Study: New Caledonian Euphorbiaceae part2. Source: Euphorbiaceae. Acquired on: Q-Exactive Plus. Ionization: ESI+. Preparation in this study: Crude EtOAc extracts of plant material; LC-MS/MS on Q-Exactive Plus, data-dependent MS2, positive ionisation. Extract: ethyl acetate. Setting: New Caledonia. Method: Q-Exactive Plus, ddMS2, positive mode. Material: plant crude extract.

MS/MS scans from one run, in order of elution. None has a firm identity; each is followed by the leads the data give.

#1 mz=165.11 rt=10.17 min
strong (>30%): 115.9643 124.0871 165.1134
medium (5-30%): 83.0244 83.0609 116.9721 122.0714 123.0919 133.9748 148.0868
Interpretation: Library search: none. Formula: undetermined. Small ions: 83.0609 C4H7N2+.

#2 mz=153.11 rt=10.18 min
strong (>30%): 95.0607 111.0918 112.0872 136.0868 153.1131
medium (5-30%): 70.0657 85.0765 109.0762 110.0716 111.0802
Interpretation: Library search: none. Formula: undetermined. Small ions: 85.0765 C4H9N2+, 70.0657 C4H8N+.

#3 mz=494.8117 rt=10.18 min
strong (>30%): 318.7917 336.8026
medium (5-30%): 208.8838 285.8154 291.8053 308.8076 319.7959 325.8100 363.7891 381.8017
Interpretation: Reads as inorganic or metal-containing ion.

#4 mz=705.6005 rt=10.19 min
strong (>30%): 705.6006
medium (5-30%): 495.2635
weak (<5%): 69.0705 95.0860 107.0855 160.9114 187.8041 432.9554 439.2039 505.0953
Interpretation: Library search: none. Formula: undetermined. Small ions: 107.0855 C8H11+, 95.0860 C7H11+, 69.0705 C5H9+.

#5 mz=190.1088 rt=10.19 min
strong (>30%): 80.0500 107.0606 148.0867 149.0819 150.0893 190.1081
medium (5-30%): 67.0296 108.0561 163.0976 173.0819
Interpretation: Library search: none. Formula: undetermined. Small ions: 148.0867 C8H10N3+, 108.0561 C5H6N3+, 107.0606 C6H7N2+, 67.0296 C3H3N2+.

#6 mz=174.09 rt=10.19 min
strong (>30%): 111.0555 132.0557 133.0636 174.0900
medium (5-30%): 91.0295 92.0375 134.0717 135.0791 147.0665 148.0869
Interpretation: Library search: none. Formula: undetermined. Small ions: 147.0665 C7H7N4+, 134.0717 C7H8N3+, 132.0557 C7H6N3+.

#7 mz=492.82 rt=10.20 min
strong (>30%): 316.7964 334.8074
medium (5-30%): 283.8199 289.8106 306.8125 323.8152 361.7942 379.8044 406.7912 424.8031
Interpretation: Reads as inorganic or metal-containing ion.

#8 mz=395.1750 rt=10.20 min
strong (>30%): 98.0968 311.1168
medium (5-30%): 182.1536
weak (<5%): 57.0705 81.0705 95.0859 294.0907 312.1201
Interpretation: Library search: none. Formula: undetermined. Small ions: 98.0968 C6H12N+.
